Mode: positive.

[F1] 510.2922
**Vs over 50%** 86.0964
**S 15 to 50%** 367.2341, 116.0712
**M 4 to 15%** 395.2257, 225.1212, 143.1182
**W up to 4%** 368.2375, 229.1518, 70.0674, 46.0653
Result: Ion C24H40N5O7+, likely [M+H]+ of C24H39N5O7; structure open.
Peaks:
- 86.0964 C5H12N+
- 116.0712 C5H10NO2+
- 143.1182 C7H15N2O+
- 367.2341 C18H31N4O4+

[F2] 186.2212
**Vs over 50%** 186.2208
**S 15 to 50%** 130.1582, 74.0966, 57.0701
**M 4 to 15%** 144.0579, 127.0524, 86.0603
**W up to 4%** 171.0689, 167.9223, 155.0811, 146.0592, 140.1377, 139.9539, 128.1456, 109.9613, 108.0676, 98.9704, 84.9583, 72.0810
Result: Tentative composition C12H28N+. This spectrum alone may not be enough to confirm it.
Peaks:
- 57.0701 C4H9+
- 72.0810 C4H10N+
- 74.0966 C4H12N+
- 130.1582 C8H20N+ loss of C4H8
- 186.2208 C12H28N+ precursor

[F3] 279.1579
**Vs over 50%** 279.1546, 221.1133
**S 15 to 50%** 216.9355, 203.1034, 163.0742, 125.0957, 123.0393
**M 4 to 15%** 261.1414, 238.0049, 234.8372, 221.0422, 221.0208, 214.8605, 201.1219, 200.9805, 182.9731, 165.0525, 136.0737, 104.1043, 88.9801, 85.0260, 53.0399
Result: By mass alone: 125.0957 C8H13O+.

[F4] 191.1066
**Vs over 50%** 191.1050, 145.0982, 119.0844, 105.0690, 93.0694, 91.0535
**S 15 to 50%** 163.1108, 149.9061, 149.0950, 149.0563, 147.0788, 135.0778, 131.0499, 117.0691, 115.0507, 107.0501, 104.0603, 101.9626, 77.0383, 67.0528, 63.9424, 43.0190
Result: The ion is C12H15O2+.

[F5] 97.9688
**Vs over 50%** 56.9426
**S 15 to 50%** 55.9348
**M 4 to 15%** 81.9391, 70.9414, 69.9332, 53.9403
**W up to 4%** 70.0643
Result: Likely inorganic or metal-containing ion.

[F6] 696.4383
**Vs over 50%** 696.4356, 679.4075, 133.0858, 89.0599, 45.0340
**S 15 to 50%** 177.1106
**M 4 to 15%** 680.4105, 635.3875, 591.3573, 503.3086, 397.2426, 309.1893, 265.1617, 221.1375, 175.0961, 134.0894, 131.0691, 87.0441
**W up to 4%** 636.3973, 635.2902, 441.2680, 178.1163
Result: Likely HO-PEG15-OH, OCCOCCOCCOCCOCCOCCOCCOCCOCCOCCOCCOCCOCCOCCOCCO (C30H62O16, [M+NH4]+). Likely class: Organooxygen compounds.
Possible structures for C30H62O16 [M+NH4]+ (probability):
- HO-PEG15-OH, OCCOCCOCCOCCOCCOCCOCCOCCOCCOCCOCCOCCOCCOCCOCCO, p=74%
- none of these, p=26%
Peaks:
- 45.0340 C2H5O+
- 87.0441 C4H7O2+
- 89.0599 C4H9O2+
- 131.0691 C6H11O3+
- 133.0858 C6H13O3+
- 175.0961 C8H15O4+
- 221.1375 C10H21O5+
- 309.1893 C14H29O7+
- 591.3573 C26H55O14+
- 679.4075 C30H63O16+ loss of NH3
- 696.4356 C30H66NO16+ precursor

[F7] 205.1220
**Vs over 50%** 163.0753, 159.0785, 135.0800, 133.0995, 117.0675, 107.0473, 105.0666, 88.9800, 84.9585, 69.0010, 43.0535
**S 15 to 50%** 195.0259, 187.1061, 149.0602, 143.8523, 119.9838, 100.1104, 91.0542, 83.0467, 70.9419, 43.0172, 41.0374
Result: The ion is C13H17O2+. Some main peaks are unassigned, so the spectrum may be mixed.

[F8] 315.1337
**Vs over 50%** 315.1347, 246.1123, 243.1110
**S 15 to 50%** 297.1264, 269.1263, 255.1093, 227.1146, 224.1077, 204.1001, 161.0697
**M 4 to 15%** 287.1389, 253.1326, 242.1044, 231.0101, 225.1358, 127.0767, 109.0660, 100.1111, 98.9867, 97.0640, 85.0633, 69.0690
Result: Ion C17H19N2O4+, likely [M+H]+ of C17H18N2O4; structure open.

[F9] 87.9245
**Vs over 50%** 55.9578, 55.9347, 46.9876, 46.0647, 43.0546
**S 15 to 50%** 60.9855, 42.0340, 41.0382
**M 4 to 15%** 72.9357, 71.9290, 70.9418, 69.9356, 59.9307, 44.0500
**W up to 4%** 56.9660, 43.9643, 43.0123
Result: No annotation.

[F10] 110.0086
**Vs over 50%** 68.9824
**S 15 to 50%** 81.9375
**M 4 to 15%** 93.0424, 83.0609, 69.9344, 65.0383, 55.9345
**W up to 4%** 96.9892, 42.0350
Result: Likely inorganic or metal-containing ion.

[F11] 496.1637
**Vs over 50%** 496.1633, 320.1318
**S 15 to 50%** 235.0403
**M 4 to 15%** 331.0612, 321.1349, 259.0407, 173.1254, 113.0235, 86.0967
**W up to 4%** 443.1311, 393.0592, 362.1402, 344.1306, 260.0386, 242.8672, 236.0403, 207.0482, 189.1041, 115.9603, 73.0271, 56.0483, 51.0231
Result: Mass differences fit C6H8O6 to 320.1318. By mass alone: 86.0967 C5H12N+.

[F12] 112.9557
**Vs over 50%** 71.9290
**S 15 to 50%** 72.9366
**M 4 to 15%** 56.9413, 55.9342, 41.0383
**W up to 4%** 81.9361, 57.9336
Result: Likely inorganic or metal-containing ion.

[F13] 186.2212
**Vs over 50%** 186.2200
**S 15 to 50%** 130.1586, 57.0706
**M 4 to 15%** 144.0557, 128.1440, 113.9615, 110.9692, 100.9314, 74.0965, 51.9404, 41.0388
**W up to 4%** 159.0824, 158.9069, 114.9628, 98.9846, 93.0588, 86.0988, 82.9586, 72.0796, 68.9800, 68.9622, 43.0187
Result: Tentative composition C12H28N+. This spectrum alone may not be enough to confirm it.
Peaks:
- 41.0388 C3H5+
- 57.0706 C4H9+
- 72.0796 C4H10N+
- 74.0965 C4H12N+
- 128.1440 C8H18N+ loss of C4H10
- 130.1586 C8H20N+ loss of C4H8
- 186.2200 C12H28N+ precursor

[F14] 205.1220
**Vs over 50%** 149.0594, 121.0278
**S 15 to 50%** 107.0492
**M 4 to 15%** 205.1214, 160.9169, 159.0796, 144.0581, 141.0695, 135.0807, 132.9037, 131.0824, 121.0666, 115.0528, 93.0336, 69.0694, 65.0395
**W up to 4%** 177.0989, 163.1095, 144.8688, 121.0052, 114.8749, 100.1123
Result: Ion C13H17O2+, likely [M+H]+ of C13H16O2; structure open.
Peaks:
- 69.0694 C5H9+
- 93.0336 C6H5O+
- 107.0492 C7H7O+ loss of C6H10O
- 121.0278 C7H5O2+ loss of C6H12
- 135.0807 C9H11O+ loss of C4H6O
- 141.0695 C11H9+ loss of C2H8O2
- 149.0594 C9H9O2+ loss of C4H8
- 159.0796 C11H11O+ loss of C2H6O
- 205.1214 C13H17O2+ precursor

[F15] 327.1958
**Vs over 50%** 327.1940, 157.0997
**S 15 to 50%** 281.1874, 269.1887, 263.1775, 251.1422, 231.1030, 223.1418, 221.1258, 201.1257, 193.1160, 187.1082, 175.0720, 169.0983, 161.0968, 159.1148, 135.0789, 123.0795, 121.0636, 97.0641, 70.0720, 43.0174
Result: Tentative composition C21H27O3+.

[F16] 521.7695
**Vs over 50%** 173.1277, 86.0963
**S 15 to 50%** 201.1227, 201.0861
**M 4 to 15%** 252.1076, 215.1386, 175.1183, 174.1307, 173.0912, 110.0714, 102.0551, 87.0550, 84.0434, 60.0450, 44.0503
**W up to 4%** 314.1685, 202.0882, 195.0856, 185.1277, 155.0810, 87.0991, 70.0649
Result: By mass alone: 173.0912 C7H13N2O3+, 102.0551 C4H8NO2+, 87.0550 C3H7N2O+, 86.0963 C5H12N+. Possible markers: 86.0963 (leucine or isoleucine immonium).

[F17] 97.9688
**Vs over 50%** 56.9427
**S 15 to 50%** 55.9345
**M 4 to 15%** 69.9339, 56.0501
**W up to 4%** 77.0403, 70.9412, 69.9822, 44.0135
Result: Likely inorganic or metal-containing ion.

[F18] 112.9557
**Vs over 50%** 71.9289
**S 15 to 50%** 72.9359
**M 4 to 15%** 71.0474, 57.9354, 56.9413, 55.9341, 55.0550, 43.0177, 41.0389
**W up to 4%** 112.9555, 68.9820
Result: Likely inorganic or metal-containing ion.

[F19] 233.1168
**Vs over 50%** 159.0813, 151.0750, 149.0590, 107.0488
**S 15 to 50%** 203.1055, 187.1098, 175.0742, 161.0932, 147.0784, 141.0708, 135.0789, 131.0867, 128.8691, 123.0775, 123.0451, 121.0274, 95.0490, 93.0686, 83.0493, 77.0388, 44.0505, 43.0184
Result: Tentative composition C14H17O3+. This spectrum alone may not be enough to confirm it.

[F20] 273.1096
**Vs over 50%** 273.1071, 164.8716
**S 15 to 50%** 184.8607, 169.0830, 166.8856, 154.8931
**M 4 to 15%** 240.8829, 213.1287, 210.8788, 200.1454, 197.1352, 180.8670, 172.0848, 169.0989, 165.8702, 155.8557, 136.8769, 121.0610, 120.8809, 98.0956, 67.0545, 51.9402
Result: By mass alone: 98.0956 C6H12N+, 67.0545 C5H7+.

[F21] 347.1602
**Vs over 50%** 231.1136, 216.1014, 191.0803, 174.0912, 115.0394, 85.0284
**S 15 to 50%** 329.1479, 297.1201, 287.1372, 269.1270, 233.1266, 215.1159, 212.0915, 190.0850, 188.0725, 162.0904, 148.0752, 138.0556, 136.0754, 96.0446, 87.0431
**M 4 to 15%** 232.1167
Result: Tentative composition C18H23N2O5+.
Peaks:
- 85.0284 C4H5O2+
- 87.0431 C4H7O2+
- 96.0446 C5H6NO+
- 115.0394 C5H7O3+
- 136.0754 C8H10NO+
- 138.0556 C7H8NO2+
- 148.0752 C9H10NO+
- 162.0904 C10H12NO+
- 174.0912 C11H12NO+
- 190.0850 C11H12NO2+
- 191.0803 C10H11N2O2+
- 212.0915 C10H14NO4+
- 216.1014 C13H14NO2+
- 269.1270 C16H17N2O2+ loss of C2H6O3
- 287.1372 C16H19N2O3+ loss of C2H4O2
- 329.1479 C18H21N2O4+ loss of H2O

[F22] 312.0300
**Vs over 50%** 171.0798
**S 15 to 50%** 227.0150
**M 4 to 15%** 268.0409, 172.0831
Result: Candidate ion formulas, none certain: C14H11NNaO4S+ (65% of fragment height).

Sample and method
Source: Homo sapiens
Mass spectrometer: 6545 Q-TOF LC/MS
Project: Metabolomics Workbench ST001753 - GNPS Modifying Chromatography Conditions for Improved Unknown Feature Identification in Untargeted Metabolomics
